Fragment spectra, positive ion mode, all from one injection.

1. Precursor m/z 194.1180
* (58.0657, 19) C3H8N+
* (107.0493, 4) C7H7O+
* (135.0442, 67) C8H7O2+
* (170.9140, 4)
* (188.9249, 18)
* (194.1178, 100) precursor
What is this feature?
[M]+ of C11H16NO2; a weak lead is (4-carboxyphenyl)methyl-trimethylazanium, C[N+](C)(C)Cc1ccc(C(=O)O)cc1 or something close to it. Retention time: 81 s.
Possible structures for C11H16NO2 [M]+ (probability): (4-carboxyphenyl)methyl-trimethylazanium, C[N+](C)(C)Cc1ccc(C(=O)O)cc1 (43%) | (3-carboxyphenyl)methyl-trimethylazanium, C[N+](C)(C)Cc1cccc(C(=O)O)c1 (3%) | other (54%)

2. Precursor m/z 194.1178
* (58.0657, 21) C3H8N+
* (107.0492, 4) C7H7O+
* (135.0443, 67) C8H7O2+
* (194.1179, 100) precursor
Which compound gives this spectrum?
[M]+ of C11H16NO2; best candidate, uncertain: (4-carboxyphenyl)methyl-trimethylazanium, C[N+](C)(C)Cc1ccc(C(=O)O)cc1. Retention time: 202 s.
Possible structures for C11H16NO2 [M]+ (probability): (4-carboxyphenyl)methyl-trimethylazanium, C[N+](C)(C)Cc1ccc(C(=O)O)cc1 (58%) | (3-carboxyphenyl)methyl-trimethylazanium, C[N+](C)(C)Cc1cccc(C(=O)O)c1 (6%) | other (36%)

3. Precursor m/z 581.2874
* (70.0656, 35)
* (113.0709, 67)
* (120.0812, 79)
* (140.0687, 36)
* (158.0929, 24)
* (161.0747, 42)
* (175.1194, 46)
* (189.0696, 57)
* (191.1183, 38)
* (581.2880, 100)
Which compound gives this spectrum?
By mass alone: 120.0812 C8H10N+, 113.0709 C5H9N2O+, 70.0656 C4H8N+. Retention time: 161 s.

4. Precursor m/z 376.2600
* (57.0704, 12) C4H9+ from *C(C)(C)C
* (209.1286, 8) C11H17N2O2+
* (218.1295, 1) C12H16N3O+
* (219.1128, 1) C12H15N2O2+
* (275.1756, 4) C16H23N2O2+ from *c1cc(NC(=O)C(C)(C)C)cc(NC(=O)C(C)(C)C)c1
* (292.2024, 6) C16H26N3O2+ from *Nc1cc(NC(=O)C(C)(C)C)cc(NC(=O)C(C)(C)C)c1
* (293.1851, 9) C16H25N2O3+
* (302.1859, 16) C17H24N3O2+
* (358.2497, 2) C21H32N3O2+
* (376.2600, 100) precursor
What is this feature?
[M+H]+ of C21H33N3O3, probably CC(C)(C)C(=O)Nc1cc(NC(=O)C(C)(C)C)cc(NC(=O)C(C)(C)C)c1. Retention time: 313 s.
Possible structures for C21H33N3O3 [M+H]+ (probability): CC(C)(C)C(=O)Nc1cc(NC(=O)C(C)(C)C)cc(NC(=O)C(C)(C)C)c1 (74%) | other (26%)

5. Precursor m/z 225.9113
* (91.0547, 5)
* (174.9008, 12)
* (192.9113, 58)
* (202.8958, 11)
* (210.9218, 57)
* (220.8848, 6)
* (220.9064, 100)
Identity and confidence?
Reads as inorganic or metal-containing ion. Retention time: 336 s.

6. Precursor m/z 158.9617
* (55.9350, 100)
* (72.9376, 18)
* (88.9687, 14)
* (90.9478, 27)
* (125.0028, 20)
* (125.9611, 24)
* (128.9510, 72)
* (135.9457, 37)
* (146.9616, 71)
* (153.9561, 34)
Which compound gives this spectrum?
Reads as inorganic or metal-containing ion. Retention time: 125 s.

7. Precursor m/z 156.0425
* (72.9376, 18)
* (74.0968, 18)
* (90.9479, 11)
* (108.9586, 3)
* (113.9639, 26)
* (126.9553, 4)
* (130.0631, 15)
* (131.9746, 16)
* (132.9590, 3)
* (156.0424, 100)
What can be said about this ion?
Reads as inorganic or metal-containing ion. A better scan would help confirm this. Retention time: 64 s.

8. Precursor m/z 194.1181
* (58.0657, 19) C3H8N+
* (107.0491, 4) C7H7O+
* (135.0443, 66) C8H7O2+
* (170.9147, 4)
* (188.9256, 10)
* (194.1179, 100) precursor
Identity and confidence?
[M]+ of C11H16NO2; best candidate, uncertain: (4-carboxyphenyl)methyl-trimethylazanium, C[N+](C)(C)Cc1ccc(C(=O)O)cc1. Retention time: 111 s.
Possible structures for C11H16NO2 [M]+ (probability): (4-carboxyphenyl)methyl-trimethylazanium, C[N+](C)(C)Cc1ccc(C(=O)O)cc1 (57%) | (3-carboxyphenyl)methyl-trimethylazanium, C[N+](C)(C)Cc1cccc(C(=O)O)c1 (6%) | other (37%)

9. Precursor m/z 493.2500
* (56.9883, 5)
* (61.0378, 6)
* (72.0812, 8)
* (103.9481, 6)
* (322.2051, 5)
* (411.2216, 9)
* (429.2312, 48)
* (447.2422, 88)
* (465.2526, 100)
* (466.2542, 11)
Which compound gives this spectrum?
Ranked ion formulas (unconfirmed): C32H33N2O3+ (69% of fragment height). The first would be C32H32N2O3 as [M+H]+. If C32H33N2O3+: main product ions: 465.2526 C31H33N2O2+, 447.2422 C31H31N2O+, 72.0812 C4H10N+. Retention time: 267 s.

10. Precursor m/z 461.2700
* (86.0962, 8)
* (126.0223, 25)
* (319.2405, 8)
* (337.2531, 9)
* (389.2517, 100) C18H38NaO7+
* (390.2579, 9)
* (402.8600, 7)
* (461.2722, 96) precursor
Best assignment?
Likely formula C21H42O9 ([M+Na]+, ion C21H42NaO9+). A better scan would help confirm this. Retention time: 255 s.
Possible structures for C21H42O9 [M+Na]+ (probability): CCCCCCOCCOCCOCCOCCOCCOCCOCCC(=O)O (28%) | CC(O)COC(C)COC(C)COC(C)COC(C)COC(C)COCCC(=O)O (12%) | other (60%)

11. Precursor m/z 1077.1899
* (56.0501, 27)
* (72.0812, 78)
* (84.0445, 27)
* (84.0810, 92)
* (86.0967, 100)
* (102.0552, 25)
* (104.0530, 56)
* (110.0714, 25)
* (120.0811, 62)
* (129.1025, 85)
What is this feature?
By mass alone: 129.1025 C6H13N2O+, 120.0811 C8H10N+, 110.0714 C5H8N3+, 102.0552 C4H8NO2+, 86.0967 C5H12N+, 84.0810 C5H10N+, 84.0445 C4H6NO+, 72.0812 C4H10N+, 56.0501 C3H6N+. Retention time: 268 s.

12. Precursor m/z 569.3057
* (70.0655, 75) C4H8N+
* (110.9273, 5)
* (116.0709, 6) C5H10NO2+
* (141.1022, 47) C7H13N2O+
* (158.0928, 5) C6H12N3O2+
* (169.0977, 31) C8H13N2O2+
* (175.1192, 47) C6H15N4O2+
* (227.1033, 6)
* (341.1832, 7) C15H25N4O5+
* (569.3048, 100) precursor
What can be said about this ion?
Likely formula C24H40N8O8 ([M+H]+, ion C24H41N8O8+). Likely class: Polypeptides. A better scan would help confirm this. Retention time: 134 s.
Possible structures for C24H40N8O8 [M+H]+ (probability): CC(N)C(=O)N1CCCC1C(=O)N1CCCC1C(=O)NC(CCC(=O)O)C(=O)NC(CCCNC(=N)N)C(=O)O (in silico) (14%) | other (86%)

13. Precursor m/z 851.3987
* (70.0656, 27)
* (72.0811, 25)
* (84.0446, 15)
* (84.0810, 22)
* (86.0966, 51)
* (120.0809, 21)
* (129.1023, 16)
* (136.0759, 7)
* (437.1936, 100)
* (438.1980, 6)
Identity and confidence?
By mass alone: 136.0759 C8H10NO+, 120.0809 C8H10N+, 86.0966 C5H12N+, 84.0810 C5H10N+, 84.0446 C4H6NO+, 72.0811 C4H10N+, 70.0656 C4H8N+. Retention time: 329 s.

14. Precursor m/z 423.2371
* (70.0656, 45) C4H8N+
* (84.0811, 9) C5H10N+
* (86.0967, 20) C5H12N+
* (110.0716, 58) C5H8N3+
* (129.1022, 10) C6H13N2O+
* (141.1025, 24) C7H13N2O+
* (156.0774, 100) C6H10N3O2+
* (169.0978, 44) C8H13N2O2+
* (255.1455, 29) C11H19N4O3+
* (423.2367, 36) precursor
Identity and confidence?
Likely formula C19H30N6O5 ([M+H]+, ion C19H31N6O5+). Likely class: Polypeptides. Retention time: 144 s.
Possible structures for C19H30N6O5 [M+H]+ (probability): CC(NC(=O)C1CCCN1)C(=O)NC(C(=O)NC(Cc1cnc[nH]1)C(=O)O)C(C)C (in silico) (13%) | CC(N)C(=O)N1CCCC1C(=O)NC(C(=O)NC(Cc1cnc[nH]1)C(=O)O)C(C)C (in silico) (8%) | other (79%)

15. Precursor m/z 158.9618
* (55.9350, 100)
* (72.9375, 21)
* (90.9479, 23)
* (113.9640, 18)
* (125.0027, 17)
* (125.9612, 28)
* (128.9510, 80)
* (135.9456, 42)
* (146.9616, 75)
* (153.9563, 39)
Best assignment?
Reads as inorganic or metal-containing ion. Retention time: 64 s.

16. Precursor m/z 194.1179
* (58.0657, 17) C3H8N+
* (135.0442, 68) C8H7O2+
* (170.9140, 9)
* (188.9249, 38)
* (194.1178, 100) precursor
Identity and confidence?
[M]+ of C11H16NO2; a weak lead is (4-carboxyphenyl)methyl-trimethylazanium, C[N+](C)(C)Cc1ccc(C(=O)O)cc1 or something close to it. Retention time: 51 s.
Possible structures for C11H16NO2 [M]+ (probability): (4-carboxyphenyl)methyl-trimethylazanium, C[N+](C)(C)Cc1ccc(C(=O)O)cc1 (43%) | (3-carboxyphenyl)methyl-trimethylazanium, C[N+](C)(C)Cc1cccc(C(=O)O)c1 (3%) | other (54%)

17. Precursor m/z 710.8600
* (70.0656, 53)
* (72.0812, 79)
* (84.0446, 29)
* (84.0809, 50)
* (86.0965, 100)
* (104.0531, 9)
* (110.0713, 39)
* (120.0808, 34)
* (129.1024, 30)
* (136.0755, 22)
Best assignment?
By mass alone: 129.1024 C6H13N2O+, 120.0808 C8H10N+, 110.0713 C5H8N3+, 86.0965 C5H12N+, 84.0809 C5H10N+, 84.0446 C4H6NO+, 72.0812 C4H10N+, 70.0656 C4H8N+. Retention time: 306 s.

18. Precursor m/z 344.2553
* (70.0656, 26) C4H8N+
* (72.0810, 49) C4H10N+
* (77.1113, 4)
* (84.0813, 7) C5H10N+
* (86.0966, 100) C5H12N+
* (91.0544, 4) C7H7+
* (120.0809, 18) C8H10N+
* (185.1652, 42) C10H21N2O+
* (199.1812, 6) C11H23N2O+
* (213.1606, 8) C11H21N2O2+
What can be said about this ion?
[M+H]+ of C17H33N3O4; a weak lead is Val-Leu-Ile, CCC(C)C(NC(=O)C(CC(C)C)NC(=O)C(N)C(C)C)C(=O)O or something close to it. Retention time: 168 s.
Possible structures for C17H33N3O4 [M+H]+ (probability): Val-Ile-Ile, CCC(C)C(NC(=O)C(NC(=O)C(N)C(C)C)C(C)CC)C(=O)O (6%) | Val-Ile-Leu, CCC(C)C(NC(=O)C(N)C(C)C)C(=O)NC(CC(C)C)C(=O)O (4%) | Val-Leu-Ile, CCC(C)C(NC(=O)C(CC(C)C)NC(=O)C(N)C(C)C)C(=O)O (3%) | other (87%)

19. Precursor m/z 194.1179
* (58.0657, 17) C3H8N+
* (107.0498, 3) C7H7O+
* (135.0443, 60) C8H7O2+
* (188.9248, 6)
* (194.1179, 100) precursor
Identity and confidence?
[M]+ of C11H16NO2; best candidate, uncertain: (4-carboxyphenyl)methyl-trimethylazanium, C[N+](C)(C)Cc1ccc(C(=O)O)cc1. Retention time: 171 s.
Possible structures for C11H16NO2 [M]+ (probability): (4-carboxyphenyl)methyl-trimethylazanium, C[N+](C)(C)Cc1ccc(C(=O)O)cc1 (57%) | (3-carboxyphenyl)methyl-trimethylazanium, C[N+](C)(C)Cc1cccc(C(=O)O)c1 (6%) | other (37%)

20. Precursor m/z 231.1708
* (70.0656, 6) C4H8N+
* (72.0811, 51) C4H10N+
* (84.9600, 18)
* (85.0287, 58) C4H5O2+
* (86.0967, 100) C5H12N+
* (173.0808, 14)
* (192.9107, 24)
* (210.9206, 18)
Identity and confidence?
Likely formula C11H22N2O3 ([M+H]+, ion C11H23N2O3+). Retention time: 40 s.
Possible structures for C11H22N2O3 [M+H]+ (probability): Valylleucine, CC(C)CC(NC(=O)C(N)C(C)C)C(=O)O (18%) | ValylIsoleucine, CCC(C)C(NC(=O)C(N)C(C)C)C(=O)O (8%) | other (74%)

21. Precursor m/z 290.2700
* (56.0499, 6) C3H6N+
* (58.0656, 6) C3H8N+
* (74.0605, 9) C3H8NO+
* (88.0759, 10) C4H10NO+
* (118.0861, 4) C5H12NO2+
* (122.0813, 10) C4H12NO3+
* (242.2483, 43) C15H32NO+
* (243.2500, 4)
* (272.2586, 3) C16H34NO2+
* (290.2691, 100) precursor
Which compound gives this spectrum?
Likely formula C16H35NO3 ([M+H]+, ion C16H36NO3+). Retention time: 298 s.
Possible structures for C16H35NO3 [M+H]+ (probability): N,N-bis(2-hydroxyethyl)dodecan-1-amine oxide, CCCCCCCCCCCC[N+]([O-])(CCO)CCO (49%) | other (51%)

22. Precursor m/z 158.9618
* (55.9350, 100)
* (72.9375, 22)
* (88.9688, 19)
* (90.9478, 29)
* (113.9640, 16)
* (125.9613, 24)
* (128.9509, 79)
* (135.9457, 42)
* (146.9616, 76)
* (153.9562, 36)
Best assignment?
Reads as inorganic or metal-containing ion. Retention time: 95 s.

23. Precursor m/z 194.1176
* (58.0657, 20) C3H8N+
* (107.0490, 5) C7H7O+
* (135.0443, 66) C8H7O2+
* (194.1179, 100) precursor
Which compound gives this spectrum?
[M]+ of C11H16NO2; best candidate, uncertain: (4-carboxyphenyl)methyl-trimethylazanium, C[N+](C)(C)Cc1ccc(C(=O)O)cc1. Retention time: 232 s.
Possible structures for C11H16NO2 [M]+ (probability): (4-carboxyphenyl)methyl-trimethylazanium, C[N+](C)(C)Cc1ccc(C(=O)O)cc1 (58%) | (3-carboxyphenyl)methyl-trimethylazanium, C[N+](C)(C)Cc1cccc(C(=O)O)c1 (6%) | other (36%)

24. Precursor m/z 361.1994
* (60.0562, 11)
* (70.0654, 21) C4H8N+
* (116.0707, 13) C5H10NO2+
* (158.0933, 6) C6H12N3O2+
* (159.0920, 36) C10H11N2+
* (175.1193, 57) C6H15N4O2+
* (198.0867, 7) C8H12N3O3+
* (299.1499, 11) C16H19N4O2+
* (344.1714, 12) C17H22N5O3+
* (361.1992, 100) precursor
What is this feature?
[M+H]+ of C17H24N6O3; a weak lead is tryptophylarginine, NC(N)=NCCCC(NC(=O)C(N)Cc1c[nH]c2ccccc12)C(=O)O or something close to it. Retention time: 99 s.
Possible structures for C17H24N6O3 [M+H]+ (probability): N=C(N)NCCCC(N)C(=O)NC(Cc1c[nH]c2ccccc12)C(=O)O (23%) | tryptophylarginine, NC(N)=NCCCC(NC(=O)C(N)Cc1c[nH]c2ccccc12)C(=O)O (16%) | NC(N)=NCCCC(N)C(=O)OC(=O)C(N)Cc1c[nH]c2ccccc12 (9%) | other (52%)

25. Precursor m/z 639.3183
* (86.0966, 100) C5H12N+
* (104.0529, 82) C4H10NS+
* (166.0860, 33) C9H12NO2+
* (189.0696, 33)
* (197.1291, 57) C10H17N2O2+
* (237.1240, 40) C12H17N2O3+
* (254.1501, 94) C12H20N3O3+
* (272.1598, 32)
* (290.1173, 25)
* (327.2035, 37)
Which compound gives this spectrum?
Likely formula C29H46N6O8S ([M+H]+, ion C29H47N6O8S+). Retention time: 189 s.

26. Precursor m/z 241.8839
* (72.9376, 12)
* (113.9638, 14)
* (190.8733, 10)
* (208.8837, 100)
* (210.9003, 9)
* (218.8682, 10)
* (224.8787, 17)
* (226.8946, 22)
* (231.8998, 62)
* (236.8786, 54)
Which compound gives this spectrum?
Reads as inorganic or metal-containing ion. Retention time: 334 s.

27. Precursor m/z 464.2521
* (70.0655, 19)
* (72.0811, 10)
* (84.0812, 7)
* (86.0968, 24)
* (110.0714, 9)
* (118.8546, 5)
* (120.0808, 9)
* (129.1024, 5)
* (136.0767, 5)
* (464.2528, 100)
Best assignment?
By mass alone: 136.0767 C8H10NO+, 129.1024 C6H13N2O+, 120.0808 C8H10N+, 110.0714 C5H8N3+, 86.0968 C5H12N+, 84.0812 C5H10N+, 72.0811 C4H10N+, 70.0655 C4H8N+. Retention time: 159 s.

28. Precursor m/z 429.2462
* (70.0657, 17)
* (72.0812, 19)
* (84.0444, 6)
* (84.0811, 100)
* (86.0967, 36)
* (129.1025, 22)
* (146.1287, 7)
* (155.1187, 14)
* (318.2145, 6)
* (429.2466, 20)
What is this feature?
Ranked ion formulas (unconfirmed): C18H33N6O6+ (91% of fragment height). By mass alone: 155.1187 C8H15N2O+, 146.1287 C6H16N3O+, 129.1025 C6H13N2O+, 86.0967 C5H12N+, 84.0811 C5H10N+, 84.0444 C4H6NO+, 72.0812 C4H10N+, 70.0657 C4H8N+. Retention time: 171 s.

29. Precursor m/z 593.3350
* (70.0656, 5) C4H8N+
* (86.0967, 7) C5H12N+
* (285.1603, 4) C17H21N2O2+
* (343.1658, 46) C19H23N2O4+
* (344.1736, 100) C19H24N2O4+•
* (345.1760, 12)
* (468.2495, 12) C26H34N3O5+
* (469.2545, 7)
* (593.3329, 22) precursor
Annotation?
Likely formula C33H44N4O6 ([M+H]+, ion C33H45N4O6+). Likely class: Tetrapyrroles and derivatives. Retention time: 226 s.
Possible structures for C33H44N4O6 [M+H]+ (probability): CCC1=C(C)C(Cc2[nH]c(C=C3N=C(CC4NC(=O)C(C)C4CC)C(C)=C3CCC(=O)O)c(CCC(=O)O)c2C)NC1=O (in silico) (16%) | other (84%)

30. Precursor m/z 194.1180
* (58.0657, 20) C3H8N+
* (107.0494, 4) C7H7O+
* (135.0442, 61) C8H7O2+
* (136.0759, 4) C8H10NO+
* (188.9251, 11)
* (194.1179, 100) precursor
Identity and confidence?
[M]+ of C11H16NO2; best candidate, uncertain: (4-carboxyphenyl)methyl-trimethylazanium, C[N+](C)(C)Cc1ccc(C(=O)O)cc1. Retention time: 141 s.
Possible structures for C11H16NO2 [M]+ (probability): (4-carboxyphenyl)methyl-trimethylazanium, C[N+](C)(C)Cc1ccc(C(=O)O)cc1 (57%) | (3-carboxyphenyl)methyl-trimethylazanium, C[N+](C)(C)Cc1cccc(C(=O)O)c1 (6%) | other (37%)

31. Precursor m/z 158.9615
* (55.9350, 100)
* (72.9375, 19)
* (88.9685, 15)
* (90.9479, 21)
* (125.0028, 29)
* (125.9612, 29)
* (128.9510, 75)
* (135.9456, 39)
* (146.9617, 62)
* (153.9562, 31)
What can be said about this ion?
Reads as inorganic or metal-containing ion. Retention time: 160 s.

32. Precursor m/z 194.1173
* (58.0657, 19) C3H8N+
* (107.0495, 5) C7H7O+
* (135.0442, 67) C8H7O2+
* (148.9772, 6)
* (188.9252, 4)
* (194.1178, 100) precursor
Identity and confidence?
[M]+ of C11H16NO2; best candidate, uncertain: (4-carboxyphenyl)methyl-trimethylazanium, C[N+](C)(C)Cc1ccc(C(=O)O)cc1. Retention time: 318 s.
Possible structures for C11H16NO2 [M]+ (probability): (4-carboxyphenyl)methyl-trimethylazanium, C[N+](C)(C)Cc1ccc(C(=O)O)cc1 (57%) | (3-carboxyphenyl)methyl-trimethylazanium, C[N+](C)(C)Cc1cccc(C(=O)O)c1 (6%) | other (37%)

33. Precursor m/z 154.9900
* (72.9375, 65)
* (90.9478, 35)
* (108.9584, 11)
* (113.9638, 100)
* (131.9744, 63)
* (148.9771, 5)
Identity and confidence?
Reads as inorganic or metal-containing ion. Retention time: 322 s.

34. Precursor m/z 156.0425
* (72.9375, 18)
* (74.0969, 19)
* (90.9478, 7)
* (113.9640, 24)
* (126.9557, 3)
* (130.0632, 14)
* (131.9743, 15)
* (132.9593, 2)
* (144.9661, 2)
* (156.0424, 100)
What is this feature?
Unknown. Retention time: 94 s.

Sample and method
Species: Mus musculus
Mass spectrometer: Q Exactive
Run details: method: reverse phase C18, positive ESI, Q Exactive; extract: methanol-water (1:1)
Data set: ABX 3D Mouse Plates 1-16
Repository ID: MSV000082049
